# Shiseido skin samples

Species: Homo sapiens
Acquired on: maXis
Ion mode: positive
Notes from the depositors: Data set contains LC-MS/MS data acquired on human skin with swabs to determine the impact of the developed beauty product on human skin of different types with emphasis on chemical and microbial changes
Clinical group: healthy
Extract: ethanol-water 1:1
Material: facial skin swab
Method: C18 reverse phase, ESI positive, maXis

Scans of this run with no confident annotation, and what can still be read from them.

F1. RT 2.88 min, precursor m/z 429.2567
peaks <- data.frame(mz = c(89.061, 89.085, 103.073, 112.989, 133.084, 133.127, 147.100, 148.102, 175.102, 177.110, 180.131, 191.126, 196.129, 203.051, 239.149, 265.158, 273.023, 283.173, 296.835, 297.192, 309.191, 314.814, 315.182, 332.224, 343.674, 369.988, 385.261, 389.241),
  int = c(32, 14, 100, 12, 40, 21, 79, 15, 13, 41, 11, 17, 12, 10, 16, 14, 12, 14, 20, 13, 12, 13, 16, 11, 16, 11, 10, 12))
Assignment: Low-mass fragments fit 89.061 C4H9O2+. Possible markers: 89.061 (polyethylene glycol unit).

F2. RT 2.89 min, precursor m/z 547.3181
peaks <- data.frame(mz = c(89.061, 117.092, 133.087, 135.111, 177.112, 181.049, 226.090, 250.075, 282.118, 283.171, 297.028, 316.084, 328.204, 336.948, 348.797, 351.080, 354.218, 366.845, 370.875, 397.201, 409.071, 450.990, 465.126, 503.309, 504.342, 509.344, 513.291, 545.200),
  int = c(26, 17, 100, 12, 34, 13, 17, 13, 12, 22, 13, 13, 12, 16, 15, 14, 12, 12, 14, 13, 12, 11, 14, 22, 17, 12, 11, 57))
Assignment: Low-mass fragments fit 135.111 C5H15N2O2+, 89.061 C4H9O2+. Possible markers: 89.061 (polyethylene glycol unit).

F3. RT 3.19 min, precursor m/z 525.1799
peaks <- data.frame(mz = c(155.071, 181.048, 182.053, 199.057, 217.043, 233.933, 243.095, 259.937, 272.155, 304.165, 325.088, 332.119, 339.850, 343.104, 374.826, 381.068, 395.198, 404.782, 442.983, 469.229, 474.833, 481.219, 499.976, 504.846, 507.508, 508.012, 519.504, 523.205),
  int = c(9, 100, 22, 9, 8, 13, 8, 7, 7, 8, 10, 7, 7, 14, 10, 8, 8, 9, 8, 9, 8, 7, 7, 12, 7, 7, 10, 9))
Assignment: Candidate ion formulas, none certain: C26H29N4O6S+ (60% of fragment height).

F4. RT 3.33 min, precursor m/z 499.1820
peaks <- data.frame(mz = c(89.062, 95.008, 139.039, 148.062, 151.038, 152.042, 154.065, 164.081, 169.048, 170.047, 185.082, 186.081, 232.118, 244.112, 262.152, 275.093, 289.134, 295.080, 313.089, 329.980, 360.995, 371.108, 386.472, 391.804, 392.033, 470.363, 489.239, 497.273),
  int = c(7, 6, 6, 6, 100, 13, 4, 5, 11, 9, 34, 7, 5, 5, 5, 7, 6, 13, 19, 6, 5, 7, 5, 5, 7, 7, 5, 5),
  annotation = c(NA, NA, "C7H7O3+", NA, "C8H7O3+", NA, NA, NA, NA, NA, "C9H13O4+", NA, NA, NA, NA, "C15H15O5+", NA, "C14H15O7+", "C14H17O8+", NA, NA, NA, NA, NA, NA, NA, NA, NA))
Assignment: Best ion formula, uncertain: C23H31O12+. Estimated probability 0.56.
Possible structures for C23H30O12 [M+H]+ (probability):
- COc1cc(C(=O)OCC2OC(OC3OC=CC4C(O)C(O)C(C)C34)C(O)C(O)C2O)ccc1O (0.23)
- COc1cc(C(=O)OCC2OC(OC3OC=CC4C(O)CC(C)(O)C34)C(O)C(O)C2O)ccc1O (0.04)
- none of these (0.73)

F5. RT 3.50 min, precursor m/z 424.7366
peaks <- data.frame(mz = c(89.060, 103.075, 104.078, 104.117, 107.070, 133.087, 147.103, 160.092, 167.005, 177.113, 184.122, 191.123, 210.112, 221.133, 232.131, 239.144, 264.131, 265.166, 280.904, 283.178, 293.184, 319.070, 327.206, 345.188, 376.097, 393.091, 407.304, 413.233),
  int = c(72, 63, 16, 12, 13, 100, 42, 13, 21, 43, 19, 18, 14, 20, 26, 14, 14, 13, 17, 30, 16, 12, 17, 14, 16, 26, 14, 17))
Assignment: Low-mass fragments fit 107.070 C4H11O3+, 104.117 C4H14N3+, 89.060 C4H9O2+. Possible markers: 89.060 (polyethylene glycol unit).

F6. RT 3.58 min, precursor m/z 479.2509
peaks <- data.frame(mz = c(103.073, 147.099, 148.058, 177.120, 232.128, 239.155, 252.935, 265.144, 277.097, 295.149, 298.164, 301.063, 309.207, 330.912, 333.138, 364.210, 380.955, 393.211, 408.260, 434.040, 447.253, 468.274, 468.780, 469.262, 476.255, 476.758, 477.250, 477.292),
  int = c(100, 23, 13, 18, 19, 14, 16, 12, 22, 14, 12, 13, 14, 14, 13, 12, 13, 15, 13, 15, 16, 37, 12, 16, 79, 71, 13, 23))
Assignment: Best ion formula, uncertain: C20H40NaO11+. Another ion of the same compound would help confirm this.

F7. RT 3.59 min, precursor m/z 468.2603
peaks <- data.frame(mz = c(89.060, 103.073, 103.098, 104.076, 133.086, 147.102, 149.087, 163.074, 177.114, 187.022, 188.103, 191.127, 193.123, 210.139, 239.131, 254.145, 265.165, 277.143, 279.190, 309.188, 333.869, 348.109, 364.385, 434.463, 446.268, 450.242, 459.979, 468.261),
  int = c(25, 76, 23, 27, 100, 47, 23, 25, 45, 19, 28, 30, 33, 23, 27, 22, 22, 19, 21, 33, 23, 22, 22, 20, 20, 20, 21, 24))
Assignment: Low-mass fragments fit 103.098 C3H11N4+, 89.060 C4H9O2+. Possible markers: 89.060 (polyethylene glycol unit).

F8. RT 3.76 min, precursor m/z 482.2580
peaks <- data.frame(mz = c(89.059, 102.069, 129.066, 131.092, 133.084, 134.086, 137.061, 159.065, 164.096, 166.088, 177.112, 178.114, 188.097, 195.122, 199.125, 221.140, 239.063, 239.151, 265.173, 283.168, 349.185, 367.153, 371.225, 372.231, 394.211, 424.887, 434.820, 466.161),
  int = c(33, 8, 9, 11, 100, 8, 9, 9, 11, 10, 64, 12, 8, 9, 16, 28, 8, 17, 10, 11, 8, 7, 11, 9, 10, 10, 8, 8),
  annotation = c("C4H9O2+", NA, NA, NA, "C6H13O3+", NA, "C8H9O2+", NA, NA, NA, "C8H17O4+", NA, NA, "C8H19O5+", NA, "C10H21O5+", NA, "C10H23O6+", NA, NA, NA, "C13H28NaO10+", "C16H35O9+", NA, "C17H32NO9+ (loss of C2H9NaO2)", NA, NA, NA))
Assignment: Best ion formula, uncertain: C19H41NNaO11+. Another ion of the same compound would help confirm this. Estimated probability 0.74.

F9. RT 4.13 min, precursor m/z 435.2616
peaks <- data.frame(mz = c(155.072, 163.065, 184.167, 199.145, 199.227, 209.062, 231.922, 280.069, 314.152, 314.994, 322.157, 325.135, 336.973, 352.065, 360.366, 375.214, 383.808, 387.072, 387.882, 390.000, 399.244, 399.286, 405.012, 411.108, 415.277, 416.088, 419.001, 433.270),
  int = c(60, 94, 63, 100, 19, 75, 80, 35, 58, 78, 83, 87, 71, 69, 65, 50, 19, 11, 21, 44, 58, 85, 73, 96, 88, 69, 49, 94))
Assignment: Mass differences fit HCl to 399.286, 2 H2O to 399.244.

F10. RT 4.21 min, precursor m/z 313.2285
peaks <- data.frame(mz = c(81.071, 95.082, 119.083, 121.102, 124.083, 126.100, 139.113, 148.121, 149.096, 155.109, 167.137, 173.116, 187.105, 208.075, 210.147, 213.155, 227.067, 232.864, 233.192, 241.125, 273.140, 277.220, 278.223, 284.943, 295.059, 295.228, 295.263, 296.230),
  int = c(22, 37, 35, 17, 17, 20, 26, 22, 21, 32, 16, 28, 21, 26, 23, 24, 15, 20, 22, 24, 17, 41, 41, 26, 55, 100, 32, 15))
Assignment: Low-mass fragments fit 121.102 C9H13+, 81.071 C6H9+.

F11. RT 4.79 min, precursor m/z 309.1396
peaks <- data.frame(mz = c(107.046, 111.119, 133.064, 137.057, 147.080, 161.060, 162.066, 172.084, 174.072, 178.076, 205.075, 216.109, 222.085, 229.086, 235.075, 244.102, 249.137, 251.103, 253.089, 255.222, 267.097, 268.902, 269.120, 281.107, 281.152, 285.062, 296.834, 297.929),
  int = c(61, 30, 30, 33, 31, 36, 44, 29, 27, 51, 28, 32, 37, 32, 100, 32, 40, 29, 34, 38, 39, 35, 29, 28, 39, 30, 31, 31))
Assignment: Mass differences fit C2H4 to 281.107. Low-mass fragments fit 111.119 C8H15+.

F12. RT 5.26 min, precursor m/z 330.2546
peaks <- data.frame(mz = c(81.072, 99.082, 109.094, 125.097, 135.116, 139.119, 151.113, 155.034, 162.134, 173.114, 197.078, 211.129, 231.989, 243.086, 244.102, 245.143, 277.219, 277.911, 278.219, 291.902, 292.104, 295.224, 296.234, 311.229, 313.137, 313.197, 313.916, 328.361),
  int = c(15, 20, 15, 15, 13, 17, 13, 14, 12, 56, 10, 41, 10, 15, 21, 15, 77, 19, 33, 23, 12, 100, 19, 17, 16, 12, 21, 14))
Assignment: Low-mass fragments fit 151.113 C10H15O+, 81.072 C6H9+.

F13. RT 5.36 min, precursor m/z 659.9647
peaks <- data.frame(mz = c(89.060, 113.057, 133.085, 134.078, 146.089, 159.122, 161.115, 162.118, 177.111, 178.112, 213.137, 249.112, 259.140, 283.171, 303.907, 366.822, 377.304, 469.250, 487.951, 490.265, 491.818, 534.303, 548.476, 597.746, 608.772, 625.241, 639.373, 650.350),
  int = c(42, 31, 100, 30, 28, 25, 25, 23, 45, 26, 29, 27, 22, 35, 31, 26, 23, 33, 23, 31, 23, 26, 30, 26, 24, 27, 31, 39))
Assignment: Low-mass fragments fit 89.060 C4H9O2+. Possible markers: 89.060 (polyethylene glycol unit).

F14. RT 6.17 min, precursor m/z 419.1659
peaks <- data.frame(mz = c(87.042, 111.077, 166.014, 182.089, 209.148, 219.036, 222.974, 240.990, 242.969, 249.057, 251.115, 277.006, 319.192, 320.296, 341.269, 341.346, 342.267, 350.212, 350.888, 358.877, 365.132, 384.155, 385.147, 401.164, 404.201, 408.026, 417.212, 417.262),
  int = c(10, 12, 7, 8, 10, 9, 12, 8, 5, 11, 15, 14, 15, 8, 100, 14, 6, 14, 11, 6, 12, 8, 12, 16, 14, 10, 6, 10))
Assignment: Mass differences fit 3 H2O to 365.132. Low-mass fragments fit 87.042 C4H7O2+.

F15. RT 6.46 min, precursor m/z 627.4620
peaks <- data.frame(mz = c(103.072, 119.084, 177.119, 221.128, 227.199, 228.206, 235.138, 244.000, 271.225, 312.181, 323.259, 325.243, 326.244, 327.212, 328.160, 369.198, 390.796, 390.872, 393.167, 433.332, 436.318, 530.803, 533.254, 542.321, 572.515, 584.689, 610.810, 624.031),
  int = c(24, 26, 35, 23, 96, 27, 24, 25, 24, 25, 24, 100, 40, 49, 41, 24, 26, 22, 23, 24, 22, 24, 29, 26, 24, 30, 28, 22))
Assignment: No annotation.

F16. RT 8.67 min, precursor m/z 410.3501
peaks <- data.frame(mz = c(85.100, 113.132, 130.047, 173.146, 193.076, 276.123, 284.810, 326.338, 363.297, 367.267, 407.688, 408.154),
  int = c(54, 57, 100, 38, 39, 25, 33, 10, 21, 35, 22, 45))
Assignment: Low-mass fragments fit 113.132 C8H17+, 85.100 C6H13+.

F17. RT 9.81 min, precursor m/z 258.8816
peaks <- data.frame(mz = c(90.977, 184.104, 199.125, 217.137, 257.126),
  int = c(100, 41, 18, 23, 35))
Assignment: Likely inorganic or metal-containing ion. A better scan would help confirm this. Estimated probability 0.78.
